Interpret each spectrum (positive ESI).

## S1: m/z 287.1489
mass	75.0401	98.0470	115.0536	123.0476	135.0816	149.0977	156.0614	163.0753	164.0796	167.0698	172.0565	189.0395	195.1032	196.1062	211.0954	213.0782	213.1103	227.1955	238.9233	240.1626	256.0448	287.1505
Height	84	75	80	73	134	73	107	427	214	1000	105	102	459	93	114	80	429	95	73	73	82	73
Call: Best ion formula, uncertain: C14H23O6+. RT 2.3 min.

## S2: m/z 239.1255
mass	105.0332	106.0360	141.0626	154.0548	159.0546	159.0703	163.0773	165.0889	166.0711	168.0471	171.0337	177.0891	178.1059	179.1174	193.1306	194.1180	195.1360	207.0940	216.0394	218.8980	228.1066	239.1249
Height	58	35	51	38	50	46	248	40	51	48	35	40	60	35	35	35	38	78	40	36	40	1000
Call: Best ion formula, uncertain: C11H20NaO4+. A better scan would help confirm this. RT 2.5 min.

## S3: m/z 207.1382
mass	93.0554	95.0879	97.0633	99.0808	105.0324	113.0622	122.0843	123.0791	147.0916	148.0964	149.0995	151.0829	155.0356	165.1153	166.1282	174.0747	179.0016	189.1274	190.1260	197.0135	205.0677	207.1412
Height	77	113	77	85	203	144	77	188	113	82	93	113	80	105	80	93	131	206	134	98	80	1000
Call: Neutral losses: H2O to 189.1274. Fragments with one fitting formula: 147.0916 C9H11N2+, 99.0808 C6H11O+. Formula: undetermined. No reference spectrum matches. RT 2.2 min.

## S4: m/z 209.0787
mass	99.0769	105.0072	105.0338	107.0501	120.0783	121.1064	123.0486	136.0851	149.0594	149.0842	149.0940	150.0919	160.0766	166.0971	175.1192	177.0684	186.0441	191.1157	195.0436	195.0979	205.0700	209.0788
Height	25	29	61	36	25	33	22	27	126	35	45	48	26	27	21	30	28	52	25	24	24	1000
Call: Best ion formula, uncertain: C9H14NaO4+. RT 2.2 min.

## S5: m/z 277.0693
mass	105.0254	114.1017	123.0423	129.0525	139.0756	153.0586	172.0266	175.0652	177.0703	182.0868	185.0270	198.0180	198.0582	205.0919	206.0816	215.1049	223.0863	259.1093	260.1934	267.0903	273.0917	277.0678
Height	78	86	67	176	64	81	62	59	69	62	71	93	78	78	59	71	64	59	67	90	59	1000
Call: Fragments with one fitting formula: 114.1017 C5H12N3+. Formula: undetermined. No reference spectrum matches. RT 2.5 min.

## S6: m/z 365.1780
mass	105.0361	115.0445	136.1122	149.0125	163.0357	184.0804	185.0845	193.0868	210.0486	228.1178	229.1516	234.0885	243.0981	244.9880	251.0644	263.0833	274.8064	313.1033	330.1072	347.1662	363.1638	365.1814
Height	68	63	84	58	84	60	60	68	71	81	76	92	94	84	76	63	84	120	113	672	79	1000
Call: Neutral losses: H2O to 347.1662. Fragments with one fitting formula: 136.1122 C9H14N+. Formula: undetermined. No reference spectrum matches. RT 2.0 min.

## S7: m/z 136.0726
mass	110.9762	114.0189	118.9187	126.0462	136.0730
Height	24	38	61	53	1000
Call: Best ion formula, uncertain: C6H11NNaO+. A better scan would help confirm this. RT 1.1 min.

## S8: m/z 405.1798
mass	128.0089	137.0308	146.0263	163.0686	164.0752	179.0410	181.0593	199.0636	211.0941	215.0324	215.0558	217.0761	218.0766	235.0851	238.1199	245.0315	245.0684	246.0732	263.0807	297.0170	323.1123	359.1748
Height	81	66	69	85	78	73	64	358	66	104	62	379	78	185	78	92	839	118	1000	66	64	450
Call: Best ion formula, uncertain: C24H25N2O4+. A better scan would help confirm this. Estimated probability 0.70. RT 1.0 min.
Fragment ions: 199.0636 C12H9NO2+• | 215.0324 C12H7O4+ (C12H18N2 lost) | 217.0761 C15H9N2+ (C9H16O4 lost) | 235.0851 C15H11N2O+ (C9H14O3 lost) | 245.0684 C13H11NO4+• | 263.0807 C16H11N2O2+ (C8H14O2 lost) | 359.1748 C23H23N2O2+ (CH2O2 lost)

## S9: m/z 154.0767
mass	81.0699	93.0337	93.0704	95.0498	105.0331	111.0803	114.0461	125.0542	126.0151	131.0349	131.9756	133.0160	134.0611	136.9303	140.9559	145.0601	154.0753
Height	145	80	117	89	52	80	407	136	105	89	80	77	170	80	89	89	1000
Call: Fragments with one fitting formula: 93.0704 C7H9+. Formula: undetermined. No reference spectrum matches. RT 0.7 min.

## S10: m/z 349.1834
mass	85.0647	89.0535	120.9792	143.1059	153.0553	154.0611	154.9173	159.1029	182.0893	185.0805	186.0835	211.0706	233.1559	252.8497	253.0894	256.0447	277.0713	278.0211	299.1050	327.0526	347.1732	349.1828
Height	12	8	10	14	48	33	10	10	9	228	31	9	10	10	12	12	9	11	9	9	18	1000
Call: Tentatively heptaethylene glycol, OCCOCCOCCOCCOCCOCCOCCO (C14H30O8, [M+Na]+). Another ion of the same compound would help confirm this. Estimated probability 0.53. RT 2.0 min.
Fragment ions: 85.0647 C5H9O+ | 143.1059 C8H15O2+ | 153.0553 C8H9O3+ (C6H21NaO5 lost) | 185.0805 C9H13O4+ (C5H17NaO4 lost) | 349.1828 C14H30NaO8+ (precursor)

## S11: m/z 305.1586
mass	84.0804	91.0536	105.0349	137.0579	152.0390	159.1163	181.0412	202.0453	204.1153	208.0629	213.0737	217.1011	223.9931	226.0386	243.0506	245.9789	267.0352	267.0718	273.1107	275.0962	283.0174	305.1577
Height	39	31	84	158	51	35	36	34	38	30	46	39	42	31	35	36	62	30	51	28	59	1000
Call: Fragments with one fitting formula: 91.0536 C7H7+, 84.0804 C5H10N+. Often a marker: 91.0536 (benzyl or tropylium), 84.0804 (lysine or pipecolate immonium); isomers are possible. Formula: undetermined. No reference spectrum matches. RT 1.9 min.

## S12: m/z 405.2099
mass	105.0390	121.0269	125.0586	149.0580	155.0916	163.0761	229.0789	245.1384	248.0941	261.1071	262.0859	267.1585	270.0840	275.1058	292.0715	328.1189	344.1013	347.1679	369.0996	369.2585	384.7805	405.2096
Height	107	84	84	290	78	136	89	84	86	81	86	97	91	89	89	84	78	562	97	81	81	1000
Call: Fragments with one fitting formula: 155.0916 C6H11N4O+. Formula: undetermined. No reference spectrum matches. RT 2.4 min.

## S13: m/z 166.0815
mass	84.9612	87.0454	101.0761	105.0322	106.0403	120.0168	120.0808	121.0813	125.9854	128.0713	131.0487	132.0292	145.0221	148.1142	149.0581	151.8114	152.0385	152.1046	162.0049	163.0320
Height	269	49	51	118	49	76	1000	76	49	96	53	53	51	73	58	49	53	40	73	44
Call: Formula: undetermined. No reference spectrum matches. RT 0.6 min.

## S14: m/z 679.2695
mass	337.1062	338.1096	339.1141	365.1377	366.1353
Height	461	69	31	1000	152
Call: Formula: undetermined. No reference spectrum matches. RT 1.9 min.

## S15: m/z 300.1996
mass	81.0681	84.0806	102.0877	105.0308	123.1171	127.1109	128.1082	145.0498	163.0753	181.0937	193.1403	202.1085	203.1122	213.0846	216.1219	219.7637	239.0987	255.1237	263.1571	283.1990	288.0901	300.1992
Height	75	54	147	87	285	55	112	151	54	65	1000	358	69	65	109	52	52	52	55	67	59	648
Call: Fragments with one fitting formula: 123.1171 C9H15+, 84.0806 C5H10N+. Formula: undetermined. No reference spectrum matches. RT 2.4 min.

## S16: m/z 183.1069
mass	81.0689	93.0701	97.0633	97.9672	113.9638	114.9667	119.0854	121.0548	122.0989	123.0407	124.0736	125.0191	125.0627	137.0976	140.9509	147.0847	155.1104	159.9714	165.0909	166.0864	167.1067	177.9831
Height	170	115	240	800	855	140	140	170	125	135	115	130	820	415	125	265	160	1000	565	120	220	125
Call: Reads as inorganic or metal-containing ion. A better scan would help confirm this. Estimated probability 0.72. RT 1.6 min.

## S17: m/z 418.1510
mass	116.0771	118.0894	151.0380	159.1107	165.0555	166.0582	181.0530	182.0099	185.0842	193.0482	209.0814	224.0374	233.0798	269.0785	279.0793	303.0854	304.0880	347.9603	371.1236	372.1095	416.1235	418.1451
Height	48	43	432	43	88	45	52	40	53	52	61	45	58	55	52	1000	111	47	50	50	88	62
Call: Best ion formula, uncertain: C21H24NO8+. A better scan would help confirm this. Estimated probability 0.77. RT 2.0 min.
Fragment ions: 151.0380 C8H7O3+ | 193.0482 C10H9O4+ | 209.0814 C11H13O4+ | 233.0798 C13H13O4+ (C8H11NO4 lost) | 303.0854 C16H15O6+ (C5H9NO2 lost) | 372.1095 C19H18NO7+ (C2H6O lost) | 418.1451 C21H24NO8+ (precursor)

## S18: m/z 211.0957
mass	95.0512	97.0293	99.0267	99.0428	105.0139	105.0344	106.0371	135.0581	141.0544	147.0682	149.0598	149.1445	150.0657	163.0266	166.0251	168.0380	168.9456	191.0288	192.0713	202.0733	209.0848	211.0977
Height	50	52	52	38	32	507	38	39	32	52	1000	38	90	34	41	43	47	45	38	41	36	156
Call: [M+H]+ of C11H14O4, probably 2-(2-Hydroxyethoxy)ethyl benzoate, O=C(OCCOCCO)c1ccccc1. A better scan would help confirm this. Estimated probability 0.76. RT 1.9 min.
Fragment ions: 97.0293 C5H5O2+ (C6H10O2 lost) | 149.0598 C9H9O2+ (C2H6O2 lost) | 211.0977 C11H15O4+ (precursor)
Ranked candidates for C11H14O4 [M+H]+: 2-(2-Hydroxyethoxy)ethyl benzoate, O=C(OCCOCCO)c1ccccc1, p=76% | none of these, p=24%

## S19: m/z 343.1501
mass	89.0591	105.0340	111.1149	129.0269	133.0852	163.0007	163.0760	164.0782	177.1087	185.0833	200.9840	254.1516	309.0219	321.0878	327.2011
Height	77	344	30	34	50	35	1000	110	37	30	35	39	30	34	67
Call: Fragments with one fitting formula: 89.0591 C4H9O2+. Ranked ion formulas (unconfirmed): C15H23N2O7+ 0.21. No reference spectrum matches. RT 2.2 min.

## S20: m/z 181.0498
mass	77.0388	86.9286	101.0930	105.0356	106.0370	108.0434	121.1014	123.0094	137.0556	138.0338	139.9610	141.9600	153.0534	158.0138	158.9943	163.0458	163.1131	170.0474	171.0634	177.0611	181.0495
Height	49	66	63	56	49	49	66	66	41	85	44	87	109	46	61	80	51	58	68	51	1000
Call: Best ion formula, uncertain: C9H9O4+. A better scan would help confirm this. RT 2.6 min.

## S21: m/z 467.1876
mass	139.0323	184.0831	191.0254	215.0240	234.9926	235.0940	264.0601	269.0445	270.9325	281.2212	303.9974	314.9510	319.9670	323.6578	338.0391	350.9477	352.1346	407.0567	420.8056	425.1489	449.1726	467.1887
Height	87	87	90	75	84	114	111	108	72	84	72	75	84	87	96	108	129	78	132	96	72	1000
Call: Best ion formula, uncertain: C21H32NaO10+. A better scan would help confirm this. RT 1.8 min.

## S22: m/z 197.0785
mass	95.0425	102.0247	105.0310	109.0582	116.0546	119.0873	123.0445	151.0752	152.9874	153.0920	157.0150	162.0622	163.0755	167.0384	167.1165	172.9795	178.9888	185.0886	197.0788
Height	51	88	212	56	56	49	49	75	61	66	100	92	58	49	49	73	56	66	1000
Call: Best ion formula, uncertain: C8H14NaO4+. A better scan would help confirm this. RT 2.5 min.

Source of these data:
Sample origin: Homo sapiens
Instrument: maXis
Preparation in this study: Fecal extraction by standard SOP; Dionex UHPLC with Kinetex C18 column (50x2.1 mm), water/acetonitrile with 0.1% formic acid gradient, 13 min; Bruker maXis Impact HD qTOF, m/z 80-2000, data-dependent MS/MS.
Run details: material: feces
Dataset: Danone fermentation study
MassIVE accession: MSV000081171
